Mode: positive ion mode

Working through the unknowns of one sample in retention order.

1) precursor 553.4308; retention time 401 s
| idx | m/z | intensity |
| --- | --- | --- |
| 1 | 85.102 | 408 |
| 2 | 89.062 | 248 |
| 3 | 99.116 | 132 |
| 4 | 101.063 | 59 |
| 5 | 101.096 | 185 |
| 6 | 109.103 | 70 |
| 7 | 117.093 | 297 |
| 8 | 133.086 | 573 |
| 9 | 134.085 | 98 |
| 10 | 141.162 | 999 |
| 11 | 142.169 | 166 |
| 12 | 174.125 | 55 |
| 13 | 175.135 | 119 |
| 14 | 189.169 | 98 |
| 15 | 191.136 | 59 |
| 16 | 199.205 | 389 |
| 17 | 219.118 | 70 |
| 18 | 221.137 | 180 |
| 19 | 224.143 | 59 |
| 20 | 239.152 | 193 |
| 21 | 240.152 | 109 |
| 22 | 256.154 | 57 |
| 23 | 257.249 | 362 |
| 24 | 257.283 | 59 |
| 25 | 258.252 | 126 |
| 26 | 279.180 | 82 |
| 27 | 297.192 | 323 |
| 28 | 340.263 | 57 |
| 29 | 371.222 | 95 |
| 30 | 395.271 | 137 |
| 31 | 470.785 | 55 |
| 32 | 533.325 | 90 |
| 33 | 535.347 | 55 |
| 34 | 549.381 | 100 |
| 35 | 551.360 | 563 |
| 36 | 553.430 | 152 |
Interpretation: Ion formula probably C29H61O9+. This scan alone may not settle the call.

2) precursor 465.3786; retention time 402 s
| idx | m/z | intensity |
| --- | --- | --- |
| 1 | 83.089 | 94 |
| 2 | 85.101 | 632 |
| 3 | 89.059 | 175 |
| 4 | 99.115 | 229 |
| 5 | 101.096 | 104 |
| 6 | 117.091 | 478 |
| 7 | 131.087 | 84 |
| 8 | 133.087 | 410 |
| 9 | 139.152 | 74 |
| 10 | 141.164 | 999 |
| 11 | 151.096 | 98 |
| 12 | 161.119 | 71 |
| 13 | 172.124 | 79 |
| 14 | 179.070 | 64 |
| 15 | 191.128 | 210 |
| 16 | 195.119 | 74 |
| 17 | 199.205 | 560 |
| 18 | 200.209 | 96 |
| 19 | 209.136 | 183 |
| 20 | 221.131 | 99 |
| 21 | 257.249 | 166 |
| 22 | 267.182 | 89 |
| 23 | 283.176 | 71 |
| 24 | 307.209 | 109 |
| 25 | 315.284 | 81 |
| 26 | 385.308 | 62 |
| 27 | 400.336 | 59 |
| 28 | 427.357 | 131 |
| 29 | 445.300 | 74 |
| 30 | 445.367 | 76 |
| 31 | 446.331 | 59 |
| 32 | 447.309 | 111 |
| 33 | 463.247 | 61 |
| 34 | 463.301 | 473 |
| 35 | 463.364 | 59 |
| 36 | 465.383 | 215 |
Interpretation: C25H53O7+; most likely C25H52O7 as [M+H]+. No structure assigned. This scan alone may not settle the call. (p = 0.81).
Peak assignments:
465.383: C25H53O7+ precursor
199.205: C13H27O+
191.128: C9H19O4+
151.096: C6H15O4+
141.164: C10H21+
117.091: C6H13O2+
101.096: C6H13O+
85.101: C6H13+
Ranked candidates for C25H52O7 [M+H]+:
CCCCCCCCCCCCCOCCOCCOCCOCCOCCOCCO: 0.31
CCCCCCC(CCCCC)COCCOCCOCCOCCOCCOCCO: 0.03
CCCCCCCC(CCCCC)OCCOCCOCCOCCOCCOCCO: 0.03
something else: 0.63

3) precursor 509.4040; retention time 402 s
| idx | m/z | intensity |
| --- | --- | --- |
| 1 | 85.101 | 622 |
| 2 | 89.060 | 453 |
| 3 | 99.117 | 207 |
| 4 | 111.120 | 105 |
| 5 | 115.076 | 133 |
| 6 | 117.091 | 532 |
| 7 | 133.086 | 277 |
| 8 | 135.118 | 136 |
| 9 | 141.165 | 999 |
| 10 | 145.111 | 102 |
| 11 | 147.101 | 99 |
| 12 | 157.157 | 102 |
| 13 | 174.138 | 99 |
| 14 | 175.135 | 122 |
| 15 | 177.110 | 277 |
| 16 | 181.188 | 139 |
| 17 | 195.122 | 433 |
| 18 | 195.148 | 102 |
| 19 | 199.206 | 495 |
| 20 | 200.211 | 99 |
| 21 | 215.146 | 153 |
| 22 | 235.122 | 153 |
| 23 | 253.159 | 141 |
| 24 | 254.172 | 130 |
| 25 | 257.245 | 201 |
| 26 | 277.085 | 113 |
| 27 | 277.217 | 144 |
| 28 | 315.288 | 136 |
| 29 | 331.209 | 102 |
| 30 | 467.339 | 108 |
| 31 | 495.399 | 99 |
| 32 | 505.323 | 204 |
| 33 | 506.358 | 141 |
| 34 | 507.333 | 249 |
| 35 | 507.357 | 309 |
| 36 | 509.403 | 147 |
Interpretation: Ion formula probably C27H57O8+.

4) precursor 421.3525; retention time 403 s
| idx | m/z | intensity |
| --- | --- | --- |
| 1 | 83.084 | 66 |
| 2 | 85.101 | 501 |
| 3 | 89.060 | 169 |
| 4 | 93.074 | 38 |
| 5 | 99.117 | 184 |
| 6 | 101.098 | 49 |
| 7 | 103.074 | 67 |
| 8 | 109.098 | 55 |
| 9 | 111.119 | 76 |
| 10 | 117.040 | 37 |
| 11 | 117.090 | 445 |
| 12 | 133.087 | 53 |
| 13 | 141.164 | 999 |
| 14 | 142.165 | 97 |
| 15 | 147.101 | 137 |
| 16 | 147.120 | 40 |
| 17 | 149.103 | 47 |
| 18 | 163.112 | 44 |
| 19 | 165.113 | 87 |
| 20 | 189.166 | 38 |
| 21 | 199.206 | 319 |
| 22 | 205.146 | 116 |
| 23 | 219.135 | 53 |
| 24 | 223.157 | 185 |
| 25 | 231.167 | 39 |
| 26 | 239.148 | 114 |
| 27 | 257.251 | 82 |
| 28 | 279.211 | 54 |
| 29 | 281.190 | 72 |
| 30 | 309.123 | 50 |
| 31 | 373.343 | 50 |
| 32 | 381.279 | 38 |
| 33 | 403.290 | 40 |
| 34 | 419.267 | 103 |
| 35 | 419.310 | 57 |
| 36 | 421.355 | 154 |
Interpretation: C23H49O6+; most likely C23H48O6 as [M+H]+. No structure assigned. (p = 0.79).
Peak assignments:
421.355: C23H49O6+ precursor
239.148: C10H23O6+
199.206: C13H27O+
165.113: C7H17O4+
163.112: C11H15O+
147.101: C7H15O3+
141.164: C10H21+
117.090: C6H13O2+
99.117: C7H15+
85.101: C6H13+
Ranked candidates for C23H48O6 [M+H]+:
CCCCCCCCCCOCC(C)OCC(C)OCC(C)OCCOCCO (in silico): 0.10
something else: 0.90

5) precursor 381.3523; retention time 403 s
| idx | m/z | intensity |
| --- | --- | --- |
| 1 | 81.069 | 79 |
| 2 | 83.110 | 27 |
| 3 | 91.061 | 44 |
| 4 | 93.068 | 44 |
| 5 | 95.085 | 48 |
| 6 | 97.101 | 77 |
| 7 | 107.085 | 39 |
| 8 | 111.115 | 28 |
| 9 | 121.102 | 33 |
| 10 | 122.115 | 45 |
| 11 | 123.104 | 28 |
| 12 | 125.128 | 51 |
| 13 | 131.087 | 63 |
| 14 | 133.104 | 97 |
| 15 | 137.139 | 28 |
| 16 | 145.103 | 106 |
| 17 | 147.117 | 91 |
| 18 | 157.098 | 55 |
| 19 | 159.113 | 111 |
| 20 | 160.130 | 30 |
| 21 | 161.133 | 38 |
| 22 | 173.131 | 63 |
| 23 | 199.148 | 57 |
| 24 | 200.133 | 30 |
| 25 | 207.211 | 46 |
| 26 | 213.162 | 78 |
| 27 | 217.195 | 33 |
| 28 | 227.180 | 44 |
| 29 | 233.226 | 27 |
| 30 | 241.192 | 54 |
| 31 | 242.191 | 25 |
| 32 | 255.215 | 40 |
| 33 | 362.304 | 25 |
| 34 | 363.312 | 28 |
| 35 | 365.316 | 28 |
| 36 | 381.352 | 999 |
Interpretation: The ion is C28H45+. This scan alone may not settle the call.

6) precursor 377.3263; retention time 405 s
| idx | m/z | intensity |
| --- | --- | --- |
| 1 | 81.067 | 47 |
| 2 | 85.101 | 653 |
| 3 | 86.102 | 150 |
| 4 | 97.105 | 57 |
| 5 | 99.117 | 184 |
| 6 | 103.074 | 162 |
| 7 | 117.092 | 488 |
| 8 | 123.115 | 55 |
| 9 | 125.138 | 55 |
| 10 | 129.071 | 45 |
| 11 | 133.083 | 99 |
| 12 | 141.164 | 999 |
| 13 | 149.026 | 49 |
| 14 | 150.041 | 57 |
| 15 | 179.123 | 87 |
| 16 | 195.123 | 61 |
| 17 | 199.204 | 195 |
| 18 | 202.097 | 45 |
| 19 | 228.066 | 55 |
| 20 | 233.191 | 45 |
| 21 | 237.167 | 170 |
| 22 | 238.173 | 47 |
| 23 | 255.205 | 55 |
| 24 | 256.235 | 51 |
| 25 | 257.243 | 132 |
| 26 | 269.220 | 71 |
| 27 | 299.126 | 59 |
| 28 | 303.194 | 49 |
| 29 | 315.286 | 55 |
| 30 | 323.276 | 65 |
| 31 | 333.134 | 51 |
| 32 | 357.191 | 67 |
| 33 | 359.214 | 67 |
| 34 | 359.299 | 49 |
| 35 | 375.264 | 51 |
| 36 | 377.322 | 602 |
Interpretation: Low-mass fragments fit 141.164 C10H21+, 99.117 C7H15+, 85.101 C6H13+.

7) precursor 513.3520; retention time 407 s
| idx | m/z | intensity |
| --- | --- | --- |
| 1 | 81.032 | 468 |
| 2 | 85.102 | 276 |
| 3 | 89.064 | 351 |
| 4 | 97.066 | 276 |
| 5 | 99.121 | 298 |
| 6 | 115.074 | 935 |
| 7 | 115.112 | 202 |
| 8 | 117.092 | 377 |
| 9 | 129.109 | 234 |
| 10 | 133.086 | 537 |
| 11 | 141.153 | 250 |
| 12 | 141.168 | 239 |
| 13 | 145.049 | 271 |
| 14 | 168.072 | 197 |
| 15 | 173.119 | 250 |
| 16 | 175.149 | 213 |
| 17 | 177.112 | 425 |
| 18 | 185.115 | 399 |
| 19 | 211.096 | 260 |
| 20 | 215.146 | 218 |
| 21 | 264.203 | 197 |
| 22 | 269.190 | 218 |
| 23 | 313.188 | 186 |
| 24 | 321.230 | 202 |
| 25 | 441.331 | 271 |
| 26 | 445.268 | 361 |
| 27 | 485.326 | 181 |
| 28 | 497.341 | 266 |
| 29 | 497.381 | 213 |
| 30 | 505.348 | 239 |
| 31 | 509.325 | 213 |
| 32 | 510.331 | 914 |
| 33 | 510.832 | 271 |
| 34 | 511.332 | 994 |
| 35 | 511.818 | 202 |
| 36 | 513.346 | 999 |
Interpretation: Low-mass fragments fit 133.086 C6H13O3+, 115.112 C7H15O+. Possible markers: 133.086 (polyethylene glycol unit).

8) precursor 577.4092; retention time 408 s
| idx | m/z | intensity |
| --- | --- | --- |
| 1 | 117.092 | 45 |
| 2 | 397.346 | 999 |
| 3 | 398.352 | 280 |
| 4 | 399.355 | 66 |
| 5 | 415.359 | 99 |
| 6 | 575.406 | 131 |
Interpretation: Ion formula probably C34H57O7+. This scan alone may not settle the call. (p = 0.81).
Peak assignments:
397.346: C28H45O+
117.092: C6H13O2+
Ranked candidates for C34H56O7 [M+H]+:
CC1CCC2(CC3CC4C5CCC6CC(OC7OC(CO)C(O)C(O)C7O)CCC6(C)C5CCC4(C)C3C2C)OC1: 0.10
CC(C)C(C)CCC(C)C1CCC2C3CC=C4CC(OC5OC(CO)C(O)C(O)C5O)CCC4(C)C3C(=O)CC12C: 0.09
something else: 0.81

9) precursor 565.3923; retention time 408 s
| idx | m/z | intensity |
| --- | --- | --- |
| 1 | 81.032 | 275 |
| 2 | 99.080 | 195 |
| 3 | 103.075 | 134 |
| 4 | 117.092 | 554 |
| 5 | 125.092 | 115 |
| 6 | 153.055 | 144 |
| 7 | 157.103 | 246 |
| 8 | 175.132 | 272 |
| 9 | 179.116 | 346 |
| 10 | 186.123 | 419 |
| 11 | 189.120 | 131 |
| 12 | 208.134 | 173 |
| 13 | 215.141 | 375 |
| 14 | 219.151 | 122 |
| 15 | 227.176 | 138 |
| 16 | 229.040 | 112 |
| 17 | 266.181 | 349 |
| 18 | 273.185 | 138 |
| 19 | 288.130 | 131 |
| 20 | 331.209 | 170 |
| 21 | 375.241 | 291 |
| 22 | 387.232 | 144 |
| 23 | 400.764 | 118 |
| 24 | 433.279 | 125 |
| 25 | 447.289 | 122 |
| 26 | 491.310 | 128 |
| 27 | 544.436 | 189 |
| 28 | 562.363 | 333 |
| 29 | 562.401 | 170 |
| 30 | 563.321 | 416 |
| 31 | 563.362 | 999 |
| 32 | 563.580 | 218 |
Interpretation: Low-mass fragments fit 153.055 C8H9O3+, 103.075 C5H11O2+, 99.080 C6H11O+.

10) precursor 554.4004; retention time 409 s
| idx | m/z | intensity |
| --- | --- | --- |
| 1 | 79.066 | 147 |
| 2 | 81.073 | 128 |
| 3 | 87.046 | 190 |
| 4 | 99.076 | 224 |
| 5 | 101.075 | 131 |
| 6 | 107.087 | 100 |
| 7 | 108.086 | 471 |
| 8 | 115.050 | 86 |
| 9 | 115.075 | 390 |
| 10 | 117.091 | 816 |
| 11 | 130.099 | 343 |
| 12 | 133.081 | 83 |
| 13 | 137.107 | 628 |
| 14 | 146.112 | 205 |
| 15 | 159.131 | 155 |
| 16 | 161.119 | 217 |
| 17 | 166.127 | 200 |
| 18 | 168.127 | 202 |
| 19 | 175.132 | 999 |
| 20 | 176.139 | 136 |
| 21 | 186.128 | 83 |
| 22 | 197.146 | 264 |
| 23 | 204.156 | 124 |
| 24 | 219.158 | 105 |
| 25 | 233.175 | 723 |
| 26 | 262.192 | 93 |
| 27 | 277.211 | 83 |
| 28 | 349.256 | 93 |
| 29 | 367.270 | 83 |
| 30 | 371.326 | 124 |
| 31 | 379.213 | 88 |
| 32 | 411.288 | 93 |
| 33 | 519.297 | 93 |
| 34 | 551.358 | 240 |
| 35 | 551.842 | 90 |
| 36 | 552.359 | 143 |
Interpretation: Low-mass fragments fit 137.107 C8H13N2+, 117.091 C6H13O2+, 115.075 C6H11O2+.

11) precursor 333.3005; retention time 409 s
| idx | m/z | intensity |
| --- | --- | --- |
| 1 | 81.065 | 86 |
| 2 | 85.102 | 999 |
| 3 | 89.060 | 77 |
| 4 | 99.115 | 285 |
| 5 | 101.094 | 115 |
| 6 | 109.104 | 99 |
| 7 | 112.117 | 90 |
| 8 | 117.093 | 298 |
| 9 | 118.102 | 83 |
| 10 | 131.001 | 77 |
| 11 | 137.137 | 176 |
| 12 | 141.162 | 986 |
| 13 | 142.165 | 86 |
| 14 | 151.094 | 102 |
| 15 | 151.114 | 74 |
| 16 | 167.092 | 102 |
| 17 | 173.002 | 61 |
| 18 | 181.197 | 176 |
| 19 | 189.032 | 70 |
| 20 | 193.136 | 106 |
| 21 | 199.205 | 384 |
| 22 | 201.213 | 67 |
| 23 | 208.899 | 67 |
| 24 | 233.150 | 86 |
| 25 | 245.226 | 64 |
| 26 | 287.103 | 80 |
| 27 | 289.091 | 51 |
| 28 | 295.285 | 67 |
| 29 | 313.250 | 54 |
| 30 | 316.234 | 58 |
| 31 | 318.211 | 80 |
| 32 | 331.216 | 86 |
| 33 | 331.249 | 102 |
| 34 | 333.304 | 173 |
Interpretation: Ion formula probably C19H41O4+. This scan alone may not settle the call.

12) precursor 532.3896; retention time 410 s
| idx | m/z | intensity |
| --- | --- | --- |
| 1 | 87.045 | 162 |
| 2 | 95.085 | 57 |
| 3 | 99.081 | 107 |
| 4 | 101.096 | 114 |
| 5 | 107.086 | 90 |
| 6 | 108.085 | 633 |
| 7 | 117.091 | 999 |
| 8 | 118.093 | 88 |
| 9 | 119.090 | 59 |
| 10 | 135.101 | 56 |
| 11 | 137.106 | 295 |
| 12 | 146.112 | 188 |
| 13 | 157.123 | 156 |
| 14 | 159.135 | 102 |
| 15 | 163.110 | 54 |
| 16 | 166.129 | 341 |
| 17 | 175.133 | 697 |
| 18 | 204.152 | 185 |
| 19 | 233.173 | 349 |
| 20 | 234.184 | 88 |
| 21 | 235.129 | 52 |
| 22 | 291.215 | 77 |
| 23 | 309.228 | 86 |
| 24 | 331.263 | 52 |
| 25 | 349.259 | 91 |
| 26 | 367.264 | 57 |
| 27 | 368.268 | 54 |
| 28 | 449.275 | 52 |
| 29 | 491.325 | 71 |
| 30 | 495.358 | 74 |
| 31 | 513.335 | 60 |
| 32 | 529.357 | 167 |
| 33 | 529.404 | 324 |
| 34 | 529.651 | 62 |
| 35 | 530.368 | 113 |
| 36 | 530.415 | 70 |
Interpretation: Low-mass fragments fit 157.123 C9H17O2+, 135.101 C6H15O3+, 117.091 C6H13O2+, 107.086 C8H11+, 101.096 C6H13O+, 99.081 C6H11O+, 95.085 C7H11+.

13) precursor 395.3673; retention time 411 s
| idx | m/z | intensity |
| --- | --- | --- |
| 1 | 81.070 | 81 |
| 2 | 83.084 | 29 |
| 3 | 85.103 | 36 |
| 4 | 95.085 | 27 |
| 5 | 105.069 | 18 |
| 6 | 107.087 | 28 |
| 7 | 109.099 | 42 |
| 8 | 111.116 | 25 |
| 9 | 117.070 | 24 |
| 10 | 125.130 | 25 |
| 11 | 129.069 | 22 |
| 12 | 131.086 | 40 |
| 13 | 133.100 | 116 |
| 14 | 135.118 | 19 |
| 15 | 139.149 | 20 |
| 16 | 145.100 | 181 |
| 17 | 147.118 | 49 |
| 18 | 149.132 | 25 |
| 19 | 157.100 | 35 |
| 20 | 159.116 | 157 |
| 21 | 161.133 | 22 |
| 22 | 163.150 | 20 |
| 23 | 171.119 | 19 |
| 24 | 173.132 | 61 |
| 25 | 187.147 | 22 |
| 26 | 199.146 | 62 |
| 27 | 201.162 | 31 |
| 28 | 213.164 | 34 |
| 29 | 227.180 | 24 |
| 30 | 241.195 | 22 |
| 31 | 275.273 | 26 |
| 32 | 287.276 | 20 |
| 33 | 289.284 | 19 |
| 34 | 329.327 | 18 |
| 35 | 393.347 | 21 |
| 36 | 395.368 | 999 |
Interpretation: Ion formula probably C29H47+. (p = 0.88).
Peak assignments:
395.368: C29H47+ precursor
275.273: C20H35+
241.195: C18H25+
227.180: C17H23+
213.164: C16H21+
187.147: C14H19+
173.132: C13H17+
161.133: C12H17+
159.116: C12H15+
157.100: C12H13+
149.132: C11H17+
145.100: C11H13+
139.149: C10H19+
133.100: C10H13+
131.086: C10H11+
129.069: C10H9+
117.070: C9H9+
111.116: C8H15+
105.069: C8H9+
95.085: C7H11+
81.070: C6H9+
Ranked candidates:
Ikshusterol, CCC(CCC(C)C1CCC2C3C(O)C=C4CC(O)CCC4(C)C3CCC12C)C(C)C as [M+H-2H2O]+: 0.19
Stigmast-4-ene-3,6-diol, CCC(CCC(C)C1CCC2C3CC(O)C4=CC(O)CCC4(C)C3CCC12C)C(C)C as [M+H-2H2O]+: 0.04
CCC(CCC(C)C1CCC2C3C=CC4=CC=CCC4(C)C3CCC12C)C(C)C as [M+H]+: 0.04
something else: 0.73

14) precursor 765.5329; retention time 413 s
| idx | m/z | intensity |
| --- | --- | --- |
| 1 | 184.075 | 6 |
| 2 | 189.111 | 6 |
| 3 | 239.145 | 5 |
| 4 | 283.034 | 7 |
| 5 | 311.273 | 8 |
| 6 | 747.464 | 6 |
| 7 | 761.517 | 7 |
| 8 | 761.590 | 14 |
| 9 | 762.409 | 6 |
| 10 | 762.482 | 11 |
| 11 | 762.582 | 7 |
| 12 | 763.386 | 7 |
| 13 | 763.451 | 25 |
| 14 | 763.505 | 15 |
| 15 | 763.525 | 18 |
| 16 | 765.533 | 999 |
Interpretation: Ion formula probably C38H78NaO13+. Another ion of the same compound would help confirm this.

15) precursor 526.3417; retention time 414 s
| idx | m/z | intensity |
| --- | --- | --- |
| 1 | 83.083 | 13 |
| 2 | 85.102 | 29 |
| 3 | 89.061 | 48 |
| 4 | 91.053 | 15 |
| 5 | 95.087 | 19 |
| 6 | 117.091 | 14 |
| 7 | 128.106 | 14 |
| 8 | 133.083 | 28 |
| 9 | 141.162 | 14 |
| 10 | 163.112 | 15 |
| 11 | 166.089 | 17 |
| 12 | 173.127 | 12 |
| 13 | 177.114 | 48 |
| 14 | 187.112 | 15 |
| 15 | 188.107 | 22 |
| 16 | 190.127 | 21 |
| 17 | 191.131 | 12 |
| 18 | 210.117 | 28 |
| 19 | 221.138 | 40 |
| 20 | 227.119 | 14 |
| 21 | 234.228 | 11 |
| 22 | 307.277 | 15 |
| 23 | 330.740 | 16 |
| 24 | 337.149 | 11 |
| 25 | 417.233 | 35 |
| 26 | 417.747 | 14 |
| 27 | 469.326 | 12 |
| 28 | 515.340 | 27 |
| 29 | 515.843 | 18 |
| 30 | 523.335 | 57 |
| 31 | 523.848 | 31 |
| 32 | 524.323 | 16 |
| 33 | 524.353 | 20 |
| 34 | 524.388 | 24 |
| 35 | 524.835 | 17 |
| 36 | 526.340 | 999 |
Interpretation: Low-mass fragments fit 163.112 C11H15O+, 91.053 C7H7+. Possible markers: 91.053 (benzyl or tropylium).

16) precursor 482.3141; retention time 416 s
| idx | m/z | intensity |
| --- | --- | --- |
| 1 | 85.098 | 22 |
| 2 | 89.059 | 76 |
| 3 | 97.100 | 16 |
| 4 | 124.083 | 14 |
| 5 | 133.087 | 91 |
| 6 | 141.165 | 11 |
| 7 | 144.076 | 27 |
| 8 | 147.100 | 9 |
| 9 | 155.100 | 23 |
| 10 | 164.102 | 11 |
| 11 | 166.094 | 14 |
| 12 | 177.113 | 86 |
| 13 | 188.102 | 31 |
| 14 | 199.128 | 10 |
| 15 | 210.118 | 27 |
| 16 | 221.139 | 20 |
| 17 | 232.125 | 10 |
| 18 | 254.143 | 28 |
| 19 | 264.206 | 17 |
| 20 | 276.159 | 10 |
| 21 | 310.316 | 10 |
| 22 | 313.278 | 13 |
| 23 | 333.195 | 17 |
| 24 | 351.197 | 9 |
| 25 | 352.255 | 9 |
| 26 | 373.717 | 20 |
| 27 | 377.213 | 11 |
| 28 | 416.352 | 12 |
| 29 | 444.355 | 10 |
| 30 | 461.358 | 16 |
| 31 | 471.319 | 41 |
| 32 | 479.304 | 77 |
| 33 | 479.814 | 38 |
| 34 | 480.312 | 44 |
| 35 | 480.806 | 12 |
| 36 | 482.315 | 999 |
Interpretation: Low-mass fragments fit 144.076 C5H10N3O2+, 97.100 C7H13+, 89.059 C4H9O2+. Possible markers: 89.059 (polyethylene glycol unit).
